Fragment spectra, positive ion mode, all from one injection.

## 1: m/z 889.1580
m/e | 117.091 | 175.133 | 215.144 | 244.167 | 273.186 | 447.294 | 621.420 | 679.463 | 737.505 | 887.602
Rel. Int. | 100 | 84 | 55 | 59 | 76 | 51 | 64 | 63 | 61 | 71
By mass alone: 117.091 C6H13O2+. No confident formula. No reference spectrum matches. It comes off at 9.4 min.

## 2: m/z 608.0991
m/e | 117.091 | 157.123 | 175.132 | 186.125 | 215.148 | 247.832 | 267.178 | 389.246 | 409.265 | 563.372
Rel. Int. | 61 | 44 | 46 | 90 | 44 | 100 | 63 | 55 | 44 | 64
By mass alone: 117.091 C6H13O2+. No confident formula. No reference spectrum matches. It comes off at 9.4 min.

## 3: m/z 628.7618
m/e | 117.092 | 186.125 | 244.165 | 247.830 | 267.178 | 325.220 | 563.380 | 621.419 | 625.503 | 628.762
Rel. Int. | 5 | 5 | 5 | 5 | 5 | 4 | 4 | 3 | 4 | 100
Likely inorganic or metal-containing ion. This scan alone may not settle the call. Confidence 0.78. It comes off at 9.5 min.

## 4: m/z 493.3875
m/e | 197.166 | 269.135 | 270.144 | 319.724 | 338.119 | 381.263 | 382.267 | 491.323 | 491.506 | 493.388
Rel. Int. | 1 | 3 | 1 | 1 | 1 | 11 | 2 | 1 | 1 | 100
Likely formula C28H54O5 ([M+Na]+, ion C28H54NaO5+). This scan alone may not settle the call. Confidence 0.73. It comes off at 9.5 min.
Annotated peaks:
  381.263 = C20H38NaO5+ (C8H16 lost)
  493.388 = precursor
Structure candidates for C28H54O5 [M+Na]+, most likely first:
  2-ethylhexyl 6-[6-(2-ethylhexoxy)-6-oxohexoxy]hexanoate, CCCCC(CC)COC(=O)CCCCCOCCCCCC(=O)OCC(CC)CCCC: 15%
  other: 85%

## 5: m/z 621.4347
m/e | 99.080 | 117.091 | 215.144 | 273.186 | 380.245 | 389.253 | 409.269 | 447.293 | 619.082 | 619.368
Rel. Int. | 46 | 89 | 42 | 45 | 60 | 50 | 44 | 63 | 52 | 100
By mass alone: 117.091 C6H13O2+. No confident formula. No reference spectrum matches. It comes off at 9.6 min.

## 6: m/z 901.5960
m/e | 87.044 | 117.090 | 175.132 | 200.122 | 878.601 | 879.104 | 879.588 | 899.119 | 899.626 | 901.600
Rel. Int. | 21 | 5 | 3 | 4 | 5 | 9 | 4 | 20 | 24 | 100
By mass alone: 87.044 C4H7O2+. No confident formula. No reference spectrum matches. It comes off at 9.5 min.

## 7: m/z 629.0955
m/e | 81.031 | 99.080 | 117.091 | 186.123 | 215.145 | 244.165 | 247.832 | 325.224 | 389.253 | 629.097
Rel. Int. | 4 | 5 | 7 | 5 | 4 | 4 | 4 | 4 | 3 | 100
By mass alone: 117.091 C6H13O2+. No confident formula. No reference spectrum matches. It comes off at 9.5 min.

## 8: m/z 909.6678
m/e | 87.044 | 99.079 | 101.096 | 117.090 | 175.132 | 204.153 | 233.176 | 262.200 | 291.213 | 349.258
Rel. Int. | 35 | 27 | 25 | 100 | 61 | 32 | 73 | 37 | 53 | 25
By mass alone: 101.096 C6H13O+, 87.044 C4H7O2+. No confident formula. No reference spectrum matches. It comes off at 9.6 min.

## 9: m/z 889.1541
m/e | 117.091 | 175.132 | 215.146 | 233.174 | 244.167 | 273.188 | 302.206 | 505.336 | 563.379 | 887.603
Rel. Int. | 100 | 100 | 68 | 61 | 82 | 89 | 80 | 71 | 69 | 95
By mass alone: 117.091 C6H13O2+. No confident formula. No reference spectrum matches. It comes off at 9.4 min.

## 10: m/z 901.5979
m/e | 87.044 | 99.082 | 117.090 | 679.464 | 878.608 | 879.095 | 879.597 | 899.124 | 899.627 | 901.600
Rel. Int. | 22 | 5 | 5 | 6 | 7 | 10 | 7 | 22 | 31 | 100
By mass alone: 87.044 C4H7O2+. No confident formula. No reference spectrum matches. It comes off at 9.5 min.

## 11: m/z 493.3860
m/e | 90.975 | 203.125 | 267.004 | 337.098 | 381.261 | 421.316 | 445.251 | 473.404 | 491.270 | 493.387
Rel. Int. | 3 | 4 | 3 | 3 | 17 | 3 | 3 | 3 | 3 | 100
Best ion formula, uncertain: C28H54NaO5+. This scan alone may not settle the call. It comes off at 9.5 min.

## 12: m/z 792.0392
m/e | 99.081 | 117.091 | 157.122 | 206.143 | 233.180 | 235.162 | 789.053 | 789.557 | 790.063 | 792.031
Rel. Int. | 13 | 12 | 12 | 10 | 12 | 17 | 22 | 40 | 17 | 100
By mass alone: 157.122 C9H17O2+, 117.091 C6H13O2+, 99.081 C6H11O+. No confident formula. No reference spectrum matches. It comes off at 9.5 min.

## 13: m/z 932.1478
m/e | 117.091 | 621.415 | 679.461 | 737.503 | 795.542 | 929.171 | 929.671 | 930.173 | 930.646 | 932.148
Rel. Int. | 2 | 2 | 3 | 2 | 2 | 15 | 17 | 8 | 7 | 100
By mass alone: 117.091 C6H13O2+. No confident formula. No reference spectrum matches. It comes off at 9.6 min.

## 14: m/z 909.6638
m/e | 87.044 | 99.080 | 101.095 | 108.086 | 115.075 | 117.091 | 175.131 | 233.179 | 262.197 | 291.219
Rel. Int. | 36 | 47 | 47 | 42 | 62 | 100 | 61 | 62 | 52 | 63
By mass alone: 117.091 C6H13O2+, 115.075 C6H11O2+, 99.080 C6H11O+, 87.044 C4H7O2+. No confident formula. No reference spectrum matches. It comes off at 9.6 min.

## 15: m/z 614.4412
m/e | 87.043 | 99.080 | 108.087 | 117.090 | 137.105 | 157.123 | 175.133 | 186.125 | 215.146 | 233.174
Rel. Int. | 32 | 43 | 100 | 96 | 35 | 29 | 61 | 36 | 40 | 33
By mass alone: 157.123 C9H17O2+, 99.080 C6H11O+. No confident formula. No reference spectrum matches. It comes off at 9.6 min.

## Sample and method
Sample origin: Homo sapiens
MS platform: maXis
Material: feces
Project: Danone fermentation study
Accession: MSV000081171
